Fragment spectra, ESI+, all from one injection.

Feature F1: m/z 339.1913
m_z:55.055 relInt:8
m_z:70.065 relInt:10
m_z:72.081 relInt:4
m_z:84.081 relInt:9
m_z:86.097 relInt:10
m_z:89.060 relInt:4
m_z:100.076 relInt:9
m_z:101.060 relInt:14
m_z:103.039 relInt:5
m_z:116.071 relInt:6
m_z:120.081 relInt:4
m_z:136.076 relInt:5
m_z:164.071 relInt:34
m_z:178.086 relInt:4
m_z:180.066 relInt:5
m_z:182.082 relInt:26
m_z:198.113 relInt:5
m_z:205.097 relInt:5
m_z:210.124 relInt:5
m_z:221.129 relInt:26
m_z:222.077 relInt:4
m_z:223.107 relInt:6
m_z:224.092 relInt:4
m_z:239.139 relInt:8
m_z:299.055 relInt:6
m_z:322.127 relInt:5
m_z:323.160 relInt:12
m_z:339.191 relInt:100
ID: Best ion formula, uncertain: C17H27N2O5+. A better scan would help confirm this. Estimated probability 0.72. Elutes at 2.3 min.
Assigned peaks: 339.191: precursor; 323.160: C16H23N2O5+ (CH4 lost); 239.139: C12H19N2O3+; 224.092: C11H14NO4+; 223.107: C11H15N2O3+; 222.077: C11H12NO4+; 221.129: C12H17N2O2+; 205.097: C11H13N2O2+; 198.113: C10H16NO3+; 182.082: C9H12NO3+; 180.066: C9H10NO3+; 178.086: C10H12NO2+; 164.071: C9H10NO2+; 136.076: C8H10NO+; 120.081: C8H10N+; 116.071: C5H10NO2+; 103.039: C4H7O3+; 101.060: C5H9O2+; 100.076: C5H10NO+; 86.097: C5H12N+; 84.081: C5H10N+; 72.081: C4H10N+; 70.065: C4H8N+; 55.055: C4H7+

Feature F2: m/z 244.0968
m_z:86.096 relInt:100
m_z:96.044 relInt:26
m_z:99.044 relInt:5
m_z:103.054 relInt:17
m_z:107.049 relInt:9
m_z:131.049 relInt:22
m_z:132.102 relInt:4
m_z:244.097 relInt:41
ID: Best ion formula, uncertain: C14H14NO3+. Elutes at 2.3 min.

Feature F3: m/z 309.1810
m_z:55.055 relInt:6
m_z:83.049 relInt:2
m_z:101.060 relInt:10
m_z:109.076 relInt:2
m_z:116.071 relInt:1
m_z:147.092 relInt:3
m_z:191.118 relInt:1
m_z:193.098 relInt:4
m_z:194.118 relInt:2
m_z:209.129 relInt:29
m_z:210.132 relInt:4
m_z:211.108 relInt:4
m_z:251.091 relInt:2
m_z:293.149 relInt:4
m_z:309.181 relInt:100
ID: Best ion formula, uncertain: C16H25N2O4+. Estimated probability 0.58. Elutes at 2.3 min.
Assigned peaks: 309.181: precursor; 293.149: C15H21N2O4+ (CH4 lost); 211.108: C10H15N2O3+ (C6H10O lost); 209.129: C11H17N2O2+; 194.118: C11H16NO2+; 193.098: C10H13N2O2+; 191.118: C11H15N2O+; 147.092: C9H11N2+; 116.071: C5H10NO2+; 109.076: C6H9N2+; 101.060: C5H9O2+; 83.049: C5H7O+; 55.055: C4H7+

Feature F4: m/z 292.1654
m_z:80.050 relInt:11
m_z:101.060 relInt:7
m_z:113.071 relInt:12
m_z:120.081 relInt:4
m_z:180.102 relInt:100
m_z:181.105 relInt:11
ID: Best ion formula, uncertain: C15H22N3O3+. Estimated probability 0.68. Elutes at 2.3 min.
Assigned peaks: 180.102: C10H14NO2+; 120.081: C8H10N+; 113.071: C5H9N2O+; 101.060: C5H9O2+; 80.050: C5H6N+

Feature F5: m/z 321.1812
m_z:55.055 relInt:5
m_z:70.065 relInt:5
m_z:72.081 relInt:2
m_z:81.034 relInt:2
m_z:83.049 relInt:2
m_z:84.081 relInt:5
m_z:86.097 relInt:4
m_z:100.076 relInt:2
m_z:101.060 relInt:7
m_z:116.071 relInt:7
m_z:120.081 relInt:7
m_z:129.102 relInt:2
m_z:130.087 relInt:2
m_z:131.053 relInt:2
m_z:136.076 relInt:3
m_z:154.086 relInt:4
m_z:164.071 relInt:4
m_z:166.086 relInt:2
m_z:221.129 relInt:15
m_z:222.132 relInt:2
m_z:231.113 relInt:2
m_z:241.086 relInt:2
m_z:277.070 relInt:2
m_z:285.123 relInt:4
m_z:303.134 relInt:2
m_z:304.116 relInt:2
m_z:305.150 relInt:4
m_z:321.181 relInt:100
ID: Best ion formula, uncertain: C17H25N2O4+. Another ion of the same compound would help confirm this. Estimated probability 0.81. Elutes at 2.3 min.
Assigned peaks: 321.181: precursor; 305.150: C16H21N2O4+ (CH4 lost); 231.113: C13H15N2O2+ (C4H10O2 lost); 221.129: C12H17N2O2+; 166.086: C9H12NO2+; 164.071: C9H10NO2+; 154.086: C8H12NO2+; 136.076: C8H10NO+; 130.087: C6H12NO2+; 129.102: C6H13N2O+; 120.081: C8H10N+; 116.071: C5H10NO2+; 101.060: C5H9O2+; 100.076: C5H10NO+; 86.097: C5H12N+; 84.081: C5H10N+; 83.049: C5H7O+; 81.034: C5H5O+; 72.081: C4H10N+; 70.065: C4H8N+; 55.055: C4H7+

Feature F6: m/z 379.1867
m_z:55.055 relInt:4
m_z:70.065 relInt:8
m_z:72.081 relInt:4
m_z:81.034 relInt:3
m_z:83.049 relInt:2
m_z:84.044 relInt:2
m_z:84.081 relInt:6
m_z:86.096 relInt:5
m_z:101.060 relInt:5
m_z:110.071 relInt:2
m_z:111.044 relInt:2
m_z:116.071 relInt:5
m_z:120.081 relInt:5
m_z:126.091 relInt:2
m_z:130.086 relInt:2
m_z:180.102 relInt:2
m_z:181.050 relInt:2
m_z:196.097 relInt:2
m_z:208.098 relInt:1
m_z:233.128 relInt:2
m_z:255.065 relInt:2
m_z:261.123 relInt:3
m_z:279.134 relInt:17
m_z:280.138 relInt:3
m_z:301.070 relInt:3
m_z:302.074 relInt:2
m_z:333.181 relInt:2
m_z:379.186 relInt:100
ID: Best ion formula, uncertain: C19H27N2O6+. Estimated probability 0.63. Elutes at 2.3 min.
Assigned peaks: 379.186: precursor; 333.181: C18H25N2O4+ (CH2O2 lost); 279.134: C14H19N2O4+; 261.123: C14H17N2O3+; 233.128: C13H17N2O2+; 208.098: C11H14NO3+; 196.097: C10H14NO3+; 181.050: C9H9O4+; 180.102: C10H14NO2+; 130.086: C6H12NO2+; 126.091: C7H12NO+; 120.081: C8H10N+; 116.071: C5H10NO2+; 111.044: C6H7O2+; 101.060: C5H9O2+; 86.096: C5H12N+; 84.081: C5H10N+; 84.044: C4H6NO+; 83.049: C5H7O+; 81.034: C5H5O+; 72.081: C4H10N+; 70.065: C4H8N+; 55.055: C4H7+
Structure candidates for C19H26N2O6 [M+H]+, most likely first: CC(C)(C)OC(=O)NC(Cc1ccc(O)cc1)C(=O)N1CCCC1C(=O)O 0.21; something else 0.79

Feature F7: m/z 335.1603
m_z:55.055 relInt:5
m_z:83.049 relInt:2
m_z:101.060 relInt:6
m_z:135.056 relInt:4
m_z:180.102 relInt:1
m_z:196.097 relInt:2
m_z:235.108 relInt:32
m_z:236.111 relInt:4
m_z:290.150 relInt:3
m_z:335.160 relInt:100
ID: C17H23N2O5+; most likely C17H22N2O5 as [M+H]+. No structure assigned. A better scan would help confirm this. Estimated probability 0.73. Elutes at 2.3 min.
Assigned peaks: 335.160: precursor; 235.108: C12H15N2O3+; 196.097: C10H14NO3+; 180.102: C10H14NO2+; 135.056: C7H7N2O+; 101.060: C5H9O2+; 83.049: C5H7O+; 55.055: C4H7+

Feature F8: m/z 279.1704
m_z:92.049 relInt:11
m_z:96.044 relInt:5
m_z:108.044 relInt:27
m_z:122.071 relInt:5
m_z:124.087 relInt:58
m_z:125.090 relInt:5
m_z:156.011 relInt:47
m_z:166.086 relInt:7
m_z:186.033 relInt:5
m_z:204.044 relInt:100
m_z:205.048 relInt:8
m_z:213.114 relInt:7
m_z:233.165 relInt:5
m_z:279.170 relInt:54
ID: Best ion formula, uncertain: C15H23N2O3+. Elutes at 2.3 min.

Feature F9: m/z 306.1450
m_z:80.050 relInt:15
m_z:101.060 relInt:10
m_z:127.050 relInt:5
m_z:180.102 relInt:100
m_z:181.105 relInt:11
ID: Best ion formula, uncertain: C15H20N3O4+. Estimated probability 0.59. Elutes at 2.3 min.
Assigned peaks: 180.102: C10H14NO2+; 127.050: C5H7N2O2+; 101.060: C5H9O2+; 80.050: C5H6N+
Structure candidates for C15H19N3O4 [M+H]+, most likely first: Cc1cn(C2CC(Cn3cccc3)C(CO)O2)c(=O)[nH]c1=O (in silico) 0.12; something else 0.88

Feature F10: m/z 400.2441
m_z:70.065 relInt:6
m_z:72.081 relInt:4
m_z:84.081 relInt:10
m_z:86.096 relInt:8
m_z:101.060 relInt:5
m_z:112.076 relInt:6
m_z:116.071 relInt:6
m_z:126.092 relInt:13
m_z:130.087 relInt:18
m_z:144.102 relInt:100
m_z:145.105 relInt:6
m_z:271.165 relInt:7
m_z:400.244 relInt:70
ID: Best ion formula, uncertain: C19H34N3O6+. Estimated probability 0.58. Elutes at 2.3 min.
Assigned peaks: 400.244: precursor; 271.165: C13H23N2O4+; 144.102: C7H14NO2+; 130.087: C6H12NO2+; 126.092: C7H12NO+; 116.071: C5H10NO2+; 112.076: C6H10NO+; 101.060: C5H9O2+; 86.096: C5H12N+; 84.081: C5H10N+; 72.081: C4H10N+; 70.065: C4H8N+

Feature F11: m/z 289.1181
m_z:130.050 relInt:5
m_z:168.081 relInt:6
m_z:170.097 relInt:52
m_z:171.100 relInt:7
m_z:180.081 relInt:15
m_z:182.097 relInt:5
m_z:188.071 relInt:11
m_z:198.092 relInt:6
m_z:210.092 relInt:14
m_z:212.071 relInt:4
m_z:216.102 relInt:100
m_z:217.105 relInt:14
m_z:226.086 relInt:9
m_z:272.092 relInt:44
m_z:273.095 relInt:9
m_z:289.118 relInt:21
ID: [M+H]+ of C15H16N2O4; best candidate, uncertain: O=C(O)CCC1NC(C(=O)O)Cc2c1[nH]c1ccccc21. Estimated probability 0.57. Elutes at 2.4 min.
Assigned peaks: 289.118: precursor; 272.092: C15H14NO4+ (NH3 lost); 226.086: C14H12NO2+ (CH5NO2 lost); 216.102: C13H14NO2+ (C2H3NO2 lost); 212.071: C13H10NO2+ (C2H7NO2 lost); 210.092: C14H12NO+ (CH5NO3 lost); 198.092: C13H12NO+ (C2H5NO3 lost); 188.071: C11H10NO2+; 182.097: C13H12N+; 180.081: C13H10N+; 170.097: C12H12N+; 168.081: C12H10N+; 130.050: C5H8NO3+
Structure candidates for C15H16N2O4 [M+H]+, most likely first: O=C(O)CCC1NC(C(=O)O)Cc2c1[nH]c1ccccc21 0.57; O=C(O)CCC1(C(=O)O)NCCc2c1[nH]c1ccccc21 0.04; something else 0.39

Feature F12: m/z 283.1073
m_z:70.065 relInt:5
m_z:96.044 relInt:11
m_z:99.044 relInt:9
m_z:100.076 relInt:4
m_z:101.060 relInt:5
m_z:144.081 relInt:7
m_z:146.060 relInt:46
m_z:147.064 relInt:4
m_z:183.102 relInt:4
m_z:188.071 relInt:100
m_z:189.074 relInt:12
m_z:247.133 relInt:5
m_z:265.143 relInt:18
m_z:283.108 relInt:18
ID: Best ion formula, uncertain: C16H15N2O3+. A better scan would help confirm this. Estimated probability 0.89. Elutes at 2.4 min.
Assigned peaks: 283.108: precursor; 188.071: C11H10NO2+ (C5H5NO lost); 146.060: C9H8NO+; 144.081: C10H10N+; 101.060: C5H9O2+; 99.044: C5H7O2+; 96.044: C5H6NO+; 70.065: C4H8N+
Structure candidates for C16H15N2O3 [M]+, most likely first: O=C(O)C(Cc1c[nH]c2ccccc12)[n+]1cccc(O)c1 (in silico) 0.18; something else 0.82

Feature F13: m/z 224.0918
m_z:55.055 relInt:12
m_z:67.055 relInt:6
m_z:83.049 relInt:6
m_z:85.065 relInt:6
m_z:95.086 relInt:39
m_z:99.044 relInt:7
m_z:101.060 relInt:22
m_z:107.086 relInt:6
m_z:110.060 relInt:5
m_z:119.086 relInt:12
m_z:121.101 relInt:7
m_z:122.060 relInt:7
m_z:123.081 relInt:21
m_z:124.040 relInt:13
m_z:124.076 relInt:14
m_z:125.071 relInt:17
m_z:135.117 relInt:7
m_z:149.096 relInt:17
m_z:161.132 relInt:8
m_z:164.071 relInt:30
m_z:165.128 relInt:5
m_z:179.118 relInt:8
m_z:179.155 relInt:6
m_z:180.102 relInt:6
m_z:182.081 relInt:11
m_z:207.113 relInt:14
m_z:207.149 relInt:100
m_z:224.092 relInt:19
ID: C11H14NO4+; most likely C11H13NO4 as [M+H]+. No structure assigned. Estimated probability 0.78. Elutes at 2.4 min.
Assigned peaks: 224.092: precursor; 182.081: C9H12NO3+ (C2H2O lost); 180.102: C10H14NO2+ (CO2 lost); 164.071: C9H10NO2+ (C2H4O2 lost); 149.096: C10H13O+ (CHNO3 lost); 124.076: C7H10NO+; 124.040: C6H6NO2+; 123.081: C8H11O+; 122.060: C7H8NO+; 121.101: C9H13+; 119.086: C9H11+; 110.060: C6H8NO+; 107.086: C8H11+; 101.060: C5H9O2+; 99.044: C5H7O2+; 95.086: C7H11+; 85.065: C5H9O+; 83.049: C5H7O+; 67.055: C5H7+; 55.055: C4H7+

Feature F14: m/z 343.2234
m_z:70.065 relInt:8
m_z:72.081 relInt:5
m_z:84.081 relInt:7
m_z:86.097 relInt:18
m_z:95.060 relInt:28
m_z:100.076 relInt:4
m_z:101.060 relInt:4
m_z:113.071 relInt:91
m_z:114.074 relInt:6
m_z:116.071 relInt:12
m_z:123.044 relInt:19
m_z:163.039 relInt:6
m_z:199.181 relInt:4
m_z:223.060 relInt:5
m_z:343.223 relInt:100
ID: Tentative formulas, best first: C17H31N2O5+, score 0.89. The first would be C17H30N2O5 as [M+H]+. Assuming C17H31N2O5+: fragments: 199.181 C11H23N2O+, 163.039 C9H7O3+, 123.044 C7H7O2+, 116.071 C5H10NO2+, 113.071 C5H9N2O+, 101.060 C5H9O2+, 100.076 C5H10NO+, 95.060 C5H7N2+, 86.097 C5H12N+, 84.081 C5H10N+, 72.081 C4H10N+, 70.065 C4H8N+. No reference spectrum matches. Elutes at 2.4 min.

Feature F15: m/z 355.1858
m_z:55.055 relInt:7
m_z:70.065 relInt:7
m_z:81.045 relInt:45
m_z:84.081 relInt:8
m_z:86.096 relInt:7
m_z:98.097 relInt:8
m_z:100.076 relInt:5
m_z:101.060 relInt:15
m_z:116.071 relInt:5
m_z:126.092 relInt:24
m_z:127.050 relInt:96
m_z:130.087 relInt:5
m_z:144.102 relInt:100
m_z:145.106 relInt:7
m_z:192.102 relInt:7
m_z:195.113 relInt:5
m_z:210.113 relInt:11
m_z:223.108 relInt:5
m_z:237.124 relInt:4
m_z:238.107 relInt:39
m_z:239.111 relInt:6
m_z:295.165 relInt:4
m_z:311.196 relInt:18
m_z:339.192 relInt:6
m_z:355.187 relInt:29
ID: Best ion formula, uncertain: C17H27N2O6+. Estimated probability 0.59. Elutes at 2.4 min.
Assigned peaks: 355.187: precursor; 311.196: C16H27N2O4+ (CO2 lost); 295.165: C15H23N2O4+ (C2H4O2 lost); 238.107: C12H16NO4+; 237.124: C12H17N2O3+; 223.108: C11H15N2O3+; 210.113: C11H16NO3+; 195.113: C10H15N2O2+; 192.102: C11H14NO2+; 144.102: C7H14NO2+; 130.087: C6H12NO2+; 127.050: C5H7N2O2+; 126.092: C7H12NO+; 116.071: C5H10NO2+; 101.060: C5H9O2+; 100.076: C5H10NO+; 98.097: C6H12N+; 86.096: C5H12N+; 84.081: C5H10N+; 81.045: C4H5N2+; 70.065: C4H8N+; 55.055: C4H7+

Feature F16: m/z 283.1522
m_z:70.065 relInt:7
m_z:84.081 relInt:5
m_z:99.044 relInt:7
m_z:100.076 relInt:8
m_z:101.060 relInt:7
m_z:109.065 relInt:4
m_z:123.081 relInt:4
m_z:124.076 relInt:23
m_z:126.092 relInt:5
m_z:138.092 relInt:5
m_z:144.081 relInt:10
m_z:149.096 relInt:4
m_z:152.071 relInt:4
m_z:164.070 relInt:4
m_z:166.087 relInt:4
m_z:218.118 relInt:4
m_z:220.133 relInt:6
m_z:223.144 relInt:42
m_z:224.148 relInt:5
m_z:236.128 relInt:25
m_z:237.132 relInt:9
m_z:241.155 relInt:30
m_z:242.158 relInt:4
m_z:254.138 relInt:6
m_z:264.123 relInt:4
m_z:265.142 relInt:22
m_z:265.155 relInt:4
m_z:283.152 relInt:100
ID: Mass differences fit H2O to 265.142. Small ions: 144.081 C10H10N+, 138.092 C8H12NO+, 126.092 C7H12NO+, 124.076 C7H10NO+, 123.081 C8H11O+, 109.065 C7H9O+, 101.060 C5H9O2+, 100.076 C5H10NO+, 99.044 C5H7O2+, 84.081 C5H10N+, 70.065 C4H8N+. Commonly read as 70.065 (proline immonium), though other structures fit. Formula: undetermined. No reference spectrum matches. Elutes at 2.4 min.

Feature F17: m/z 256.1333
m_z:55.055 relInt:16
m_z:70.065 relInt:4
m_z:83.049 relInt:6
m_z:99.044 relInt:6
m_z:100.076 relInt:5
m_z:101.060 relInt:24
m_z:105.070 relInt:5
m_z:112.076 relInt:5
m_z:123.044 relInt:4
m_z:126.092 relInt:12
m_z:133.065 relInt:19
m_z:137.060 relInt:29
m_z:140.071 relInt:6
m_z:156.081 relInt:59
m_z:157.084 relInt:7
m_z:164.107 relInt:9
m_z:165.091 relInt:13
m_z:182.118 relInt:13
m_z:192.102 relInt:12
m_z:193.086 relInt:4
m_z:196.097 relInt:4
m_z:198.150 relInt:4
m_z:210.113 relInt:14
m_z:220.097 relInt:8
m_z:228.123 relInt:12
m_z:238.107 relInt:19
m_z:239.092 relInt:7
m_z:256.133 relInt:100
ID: C16H18NO2+; most likely C16H18NO2 as [M]+. No structure assigned. Estimated probability 0.85. Elutes at 2.4 min.
Assigned peaks: 256.133: precursor; 192.102: C11H14NO2+ (C5H4 lost); 165.091: C10H13O2+ (C6H5N lost); 164.107: C10H14NO+ (C6H4O lost); 156.081: C11H10N+; 140.071: C7H10NO2+; 137.060: C8H9O2+; 133.065: C9H9O+; 126.092: C7H12NO+; 123.044: C7H7O2+; 112.076: C6H10NO+; 105.070: C8H9+; 101.060: C5H9O2+; 100.076: C5H10NO+; 99.044: C5H7O2+; 83.049: C5H7O+; 70.065: C4H8N+; 55.055: C4H7+
Structure candidates for C16H18NO2 [M]+, most likely first: O=C(O)CCCC[n+]1ccc(-c2ccccc2)cc1 (in silico) 0.13; something else 0.87

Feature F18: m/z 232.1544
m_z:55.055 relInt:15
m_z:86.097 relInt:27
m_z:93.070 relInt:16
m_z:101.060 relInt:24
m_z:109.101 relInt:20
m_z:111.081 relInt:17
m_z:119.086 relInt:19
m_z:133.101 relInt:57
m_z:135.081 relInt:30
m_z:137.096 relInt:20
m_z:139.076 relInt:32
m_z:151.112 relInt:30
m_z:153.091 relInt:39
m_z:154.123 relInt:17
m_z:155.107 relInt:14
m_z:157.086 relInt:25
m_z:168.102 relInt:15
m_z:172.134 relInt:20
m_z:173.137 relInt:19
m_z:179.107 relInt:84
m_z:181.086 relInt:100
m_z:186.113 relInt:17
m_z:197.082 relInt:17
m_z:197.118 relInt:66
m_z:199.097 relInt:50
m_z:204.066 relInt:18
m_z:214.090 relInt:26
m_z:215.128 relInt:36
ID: Ion formula C11H22NO4+; adduct and structure open. Estimated probability 1.00. Elutes at 2.4 min.
Assigned peaks: 215.128: C11H19O4+ (NH3 lost); 197.118: C11H17O3+ (H2O + NH3 lost); 186.113: C9H16NO3+ (C2H6O lost); 179.107: C11H15O2+ (2 H2O + NH3 lost); 172.134: C9H18NO2+ (C2H4O2 lost); 168.102: C9H14NO2+ (C2H8O2 lost); 157.086: C8H13O3+ (C3H9NO lost); 155.107: C9H15O2+ (C2H7NO2 lost); 154.123: C9H16NO+ (C2H6O3 lost); 153.091: C9H13O2+ (C2H9NO2 lost); 151.112: C10H15O+ (CH7NO3 lost); 139.076: C8H11O2+ (C3H11NO2 lost); 137.096: C9H13O+ (C2H9NO3 lost); 135.081: C9H11O+ (C2H11NO3 lost); 133.101: C10H13+ (CH9NO4 lost); 119.086: C9H11+; 111.081: C7H11O+; 109.101: C8H13+; 101.060: C5H9O2+; 93.070: C7H9+; 55.055: C4H7+

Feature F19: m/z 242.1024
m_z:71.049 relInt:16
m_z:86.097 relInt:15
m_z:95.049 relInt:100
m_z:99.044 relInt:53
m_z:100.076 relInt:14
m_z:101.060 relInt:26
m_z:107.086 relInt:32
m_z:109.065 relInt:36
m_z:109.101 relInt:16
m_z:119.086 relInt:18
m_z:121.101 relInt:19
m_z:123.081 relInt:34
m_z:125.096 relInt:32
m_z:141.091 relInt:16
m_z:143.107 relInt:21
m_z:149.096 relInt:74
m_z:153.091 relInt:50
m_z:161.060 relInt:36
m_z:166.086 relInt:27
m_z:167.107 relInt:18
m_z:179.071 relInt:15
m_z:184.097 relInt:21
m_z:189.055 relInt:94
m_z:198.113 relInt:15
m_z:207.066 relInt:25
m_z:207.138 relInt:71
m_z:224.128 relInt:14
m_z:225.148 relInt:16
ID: Best ion formula, uncertain: C11H16NO5+. Estimated probability 0.79. Elutes at 2.4 min.
Assigned peaks: 207.066: C11H11O4+ (H2O + NH3 lost); 198.113: C10H16NO3+ (CO2 lost); 189.055: C11H9O3+ (2 H2O + NH3 lost); 184.097: C9H14NO3+ (C2H2O2 lost); 179.071: C10H11O3+ (CH5NO2 lost); 167.107: C10H15O2+ (CHNO3 lost); 166.086: C9H12NO2+ (C2H4O3 lost); 161.060: C10H9O2+ (CH7NO3 lost); 153.091: C9H13O2+ (C2H3NO3 lost); 149.096: C10H13O+ (CH3NO4 lost); 143.107: C8H15O2+ (C3HNO3 lost); 141.091: C8H13O2+; 125.096: C8H13O+; 123.081: C8H11O+; 121.101: C9H13+; 119.086: C9H11+; 109.101: C8H13+; 109.065: C7H9O+; 107.086: C8H11+; 101.060: C5H9O2+; 99.044: C5H7O2+; 95.049: C6H7O+; 71.049: C4H7O+
